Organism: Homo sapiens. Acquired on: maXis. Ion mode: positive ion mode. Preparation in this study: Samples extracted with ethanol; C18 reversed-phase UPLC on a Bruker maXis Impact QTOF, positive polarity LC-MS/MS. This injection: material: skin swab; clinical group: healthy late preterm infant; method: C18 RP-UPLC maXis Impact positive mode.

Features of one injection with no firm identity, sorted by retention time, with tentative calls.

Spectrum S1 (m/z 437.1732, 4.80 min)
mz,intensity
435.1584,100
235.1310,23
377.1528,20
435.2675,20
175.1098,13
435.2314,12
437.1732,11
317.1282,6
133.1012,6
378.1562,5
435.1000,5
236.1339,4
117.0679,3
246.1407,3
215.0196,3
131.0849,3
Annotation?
Likely formula C20H30O9 ([M+Na]+, ion C20H30NaO9+).

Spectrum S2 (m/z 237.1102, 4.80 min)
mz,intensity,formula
105.0330,100,C7H5O+
163.0744,26,C10H11O2+
95.0489,8,C6H7O+
201.0432,5,
189.0402,4,
227.0539,3,
106.0293,3,
What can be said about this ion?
Likely formula C13H16O4 ([M+H]+, ion C13H17O4+). Likely class: Benzene and substituted derivatives. This scan alone may not settle the call. Estimated probability 0.81.

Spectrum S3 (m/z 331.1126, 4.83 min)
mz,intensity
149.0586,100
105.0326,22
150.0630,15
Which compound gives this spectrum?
Likely formula C16H20O6 ([M+Na]+, ion C16H20NaO6+). This scan alone may not settle the call. Estimated probability 0.72.
Possible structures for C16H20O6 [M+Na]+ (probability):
- 2-[2-(2-prop-2-enoyloxyethoxy)ethoxy]ethyl benzoate, C=CC(=O)OCCOCCOCCOC(=O)c1ccccc1 (7%)
- CCOC(=O)CC1(C2(c3ccccc3)OCCO2)OCCO1 (6%)
- other (87%)
